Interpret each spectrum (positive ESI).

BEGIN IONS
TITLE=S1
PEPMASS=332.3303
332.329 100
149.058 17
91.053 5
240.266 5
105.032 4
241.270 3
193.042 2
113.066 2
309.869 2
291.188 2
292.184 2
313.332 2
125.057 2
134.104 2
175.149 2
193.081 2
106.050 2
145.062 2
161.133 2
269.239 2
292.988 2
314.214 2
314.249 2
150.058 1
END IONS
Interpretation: Best ion formula, uncertain: C23H42N+. Retention 370 s.

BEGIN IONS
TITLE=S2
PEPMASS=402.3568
402.355 100 precursor
283.261 56 C18H35O2+
284.263 13
296.297 8
145.046 7
400.331 6
271.171 5
109.101 5 C8H13+
177.112 5
341.276 5
345.102 5
366.258 5
151.092 4
355.187 4
239.238 4 C16H31O+
297.134 4
160.122 4
99.043 4 C5H7O2+
169.095 4
190.079 4
109.062 4 C7H9O+
162.134 4
217.040 4
241.222 4
297.296 4
311.183 4
319.178 4
337.137 4
END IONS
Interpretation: [M]+ of C23H48NO4; a weak lead is 2-hexadecanoyloxyethyl-bis(2-hydroxyethyl)-methylazanium, CCCCCCCCCCCCCCCC(=O)OCC[N+](C)(CCO)CCO or something close to it. This scan alone may not settle the call. Retention 356 s.
Candidates, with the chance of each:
  2-hexadecanoyloxyethyl-bis(2-hydroxyethyl)-methylazanium, CCCCCCCCCCCCCCCC(=O)OCC[N+](C)(CCO)CCO as [M]+, p=0.64
  2-[2-[2-(methylamino)ethoxy]ethoxy]ethyl hexadecanoate, CCCCCCCCCCCCCCCC(=O)OCCOCCOCCNC as [M+H]+, p=0.03
  other, p=0.33

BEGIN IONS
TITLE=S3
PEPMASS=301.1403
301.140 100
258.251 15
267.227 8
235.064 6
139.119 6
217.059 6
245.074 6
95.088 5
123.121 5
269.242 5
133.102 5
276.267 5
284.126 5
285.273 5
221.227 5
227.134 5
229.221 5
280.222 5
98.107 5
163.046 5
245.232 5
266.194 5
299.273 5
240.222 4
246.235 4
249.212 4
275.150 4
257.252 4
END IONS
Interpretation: Best ion formula, uncertain: C16H22NaO4+. This scan alone may not settle the call. Retention 375 s.

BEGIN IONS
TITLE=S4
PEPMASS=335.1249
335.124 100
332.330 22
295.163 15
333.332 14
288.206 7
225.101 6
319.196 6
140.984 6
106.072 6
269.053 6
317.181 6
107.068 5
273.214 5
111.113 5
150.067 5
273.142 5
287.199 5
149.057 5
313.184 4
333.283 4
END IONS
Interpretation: Composition C19H20NaO4+; not identified further. This ion alone may not settle the call. Retention 372 s.

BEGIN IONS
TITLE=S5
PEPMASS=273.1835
273.182 100 precursor
225.128 18 C16H17O+
197.130 15 C15H17+
255.173 13 C18H23O+
168.092 8
189.137 7
257.252 7
257.176 7
212.156 7
167.085 6
155.084 6 C12H11+
129.073 6
143.082 5
154.076 5
210.100 5
185.095 5 C13H13O+
213.165 5 C16H21+
271.282 5
123.119 5
141.062 5
159.117 5 C12H15+
169.101 5 C13H13+
237.145 5
271.257 5
133.106 4
186.141 4
189.162 4 C14H21+
192.082 4
END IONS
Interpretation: [M+H]+ of C18H24O2; best candidate, uncertain: Galaxolidone, CC1COC(=O)c2cc3c(cc21)C(C)(C)C(C)C3(C)C. Retention 374 s.
Candidates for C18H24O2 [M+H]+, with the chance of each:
  Galaxolidone, CC1COC(=O)c2cc3c(cc21)C(C)(C)C(C)C3(C)C, p=0.63
  other, p=0.37

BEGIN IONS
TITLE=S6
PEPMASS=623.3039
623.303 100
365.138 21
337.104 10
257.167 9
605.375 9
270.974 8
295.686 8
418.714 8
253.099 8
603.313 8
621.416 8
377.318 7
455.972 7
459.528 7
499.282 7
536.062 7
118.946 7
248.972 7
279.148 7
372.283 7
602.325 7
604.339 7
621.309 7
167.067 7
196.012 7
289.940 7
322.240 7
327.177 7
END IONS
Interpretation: Composition C30H48NaO12+; not identified further. This ion alone may not settle the call. Retention 370 s.

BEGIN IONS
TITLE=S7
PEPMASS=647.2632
335.123 100
336.127 38
337.102 23
365.130 11
338.110 10
297.239 9
631.415 7
255.168 7 C16H24NaO+
315.155 7
177.107 6
117.955 6
347.223 6 C21H31O4+
579.597 6
644.471 6
334.085 6
359.234 6
367.135 6
459.132 6
241.068 5
275.254 5
289.230 5
314.210 5
215.050 5
343.228 5 C22H31O3+
378.183 5
141.114 5
411.167 5
355.215 5
END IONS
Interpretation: Best ion formula, uncertain: C38H40NaO8+. This scan alone may not settle the call. Retention 373 s.

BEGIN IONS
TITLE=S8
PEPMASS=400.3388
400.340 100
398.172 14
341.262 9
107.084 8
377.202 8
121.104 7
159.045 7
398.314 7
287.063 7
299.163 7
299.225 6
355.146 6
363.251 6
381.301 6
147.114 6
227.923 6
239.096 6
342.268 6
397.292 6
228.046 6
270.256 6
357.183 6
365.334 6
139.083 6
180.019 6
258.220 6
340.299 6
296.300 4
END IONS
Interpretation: Best ion formula, uncertain: C23H46NO4+. This scan alone may not settle the call. Retention 359 s.

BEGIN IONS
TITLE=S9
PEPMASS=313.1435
149.023 100 C8H5O3+
91.053 55 C7H7+
149.058 52 C9H9O2+
150.026 20
136.047 14
261.222 14
118.080 13
191.188 12
279.231 11
92.055 10
223.172 10
135.047 10
146.067 10
165.158 10
205.087 10
105.030 9
121.104 9
151.022 9
195.136 9
137.095 9 C9H13O+
163.077 9
211.153 8
254.207 8
298.259 8
94.071 8
252.233 8
258.249 8
135.121 8
END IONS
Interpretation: [M+H]+ of C19H20O4; a weak lead is Benzyl butyl phthalate, CCCCOC(=O)c1ccccc1C(=O)OCc1ccccc1 or something close to it. Retention 372 s.
Candidates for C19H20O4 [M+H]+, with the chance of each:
  Benzyl butyl phthalate, CCCCOC(=O)c1ccccc1C(=O)OCc1ccccc1, p=0.56
  other, p=0.44

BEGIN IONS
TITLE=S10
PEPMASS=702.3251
365.135 100 C22H21O5+
163.075 76 C10H11O2+
343.153 37 C20H23O5+
105.033 22 C7H5O+
164.077 10
344.156 7
END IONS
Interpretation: [2M+NH4]+ of C20H22O5; best candidate, uncertain: Di(propylene glycol) dibenzoate, CC(COCC(C)OC(=O)c1ccccc1)OC(=O)c1ccccc1. This ion alone may not settle the call. Retention 366 s.

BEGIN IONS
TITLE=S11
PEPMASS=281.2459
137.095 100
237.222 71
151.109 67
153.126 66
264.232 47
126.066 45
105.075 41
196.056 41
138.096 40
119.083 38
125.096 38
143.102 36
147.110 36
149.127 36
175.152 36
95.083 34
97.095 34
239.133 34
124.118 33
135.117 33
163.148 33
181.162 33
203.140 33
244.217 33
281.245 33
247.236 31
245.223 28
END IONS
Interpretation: Best ion formula, uncertain: C18H33O2+. This scan alone may not settle the call. Retention 366 s.

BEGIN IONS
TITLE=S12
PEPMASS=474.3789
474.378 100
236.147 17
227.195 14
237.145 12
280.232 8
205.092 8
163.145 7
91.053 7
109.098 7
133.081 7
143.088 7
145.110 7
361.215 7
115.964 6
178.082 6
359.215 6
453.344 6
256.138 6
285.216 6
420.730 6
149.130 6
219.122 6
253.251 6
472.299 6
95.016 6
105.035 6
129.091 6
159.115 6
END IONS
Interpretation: Best ion formula, uncertain: C26H52NO6+. This scan alone may not settle the call. Retention 371 s.

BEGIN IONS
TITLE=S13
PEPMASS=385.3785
324.325 100 C21H42NO+
385.378 77 precursor
325.327 23
END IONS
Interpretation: C23H49N2O2+; most likely C23H48N2O2 as [M+H]+. No structure assigned. Retention 373 s.
Candidates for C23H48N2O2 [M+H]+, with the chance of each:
  N,N-dimethyl-3-(octadecanoylamino)propan-1-amine oxide, CCCCCCCCCCCCCCCCCC(=O)NCCC[N+](C)(C)[O-], p=0.49
  other, p=0.51

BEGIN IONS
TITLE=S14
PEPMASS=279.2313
279.229 100 precursor
277.212 40
137.132 30 C10H17+
95.085 26 C7H11+
123.115 26 C9H15+
209.153 25 C13H21O2+
135.114 24
205.155 18 C14H21O+
177.124 17
109.100 17 C8H13+
179.143 17 C12H19O+
195.141 17
149.132 15 C11H17+
145.103 15
261.219 14 C18H29O+
153.091 13 C9H13O2+
136.117 12
133.102 11 C10H13+
219.210 11 C16H27+
163.147 10 C12H19+
167.104 10 C10H15O2+
97.101 10 C7H13+
181.123 10 C11H17O2+
191.142 10 C13H19O+
209.094 10
124.118 10
138.134 9
223.165 9
END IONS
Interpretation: Composition C18H31O2+; not identified further. Retention 353 s.

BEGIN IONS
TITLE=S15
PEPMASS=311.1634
135.043 100 C8H7O2+
161.094 41 C11H13O+
311.162 16 precursor
136.047 11
309.237 4
END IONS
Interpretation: [M+H]+ of C20H22O3; best candidate, uncertain: Avobenzone, COc1ccc(C(=O)CC(=O)c2ccc(C(C)(C)C)cc2)cc1. Retention 360 s.
Candidates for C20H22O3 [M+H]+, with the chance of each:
  Avobenzone, COc1ccc(C(=O)CC(=O)c2ccc(C(C)(C)C)cc2)cc1, p=0.60
  other, p=0.40

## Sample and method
Source: Homo sapiens
MS platform: maXis
Material: skin swab
Title: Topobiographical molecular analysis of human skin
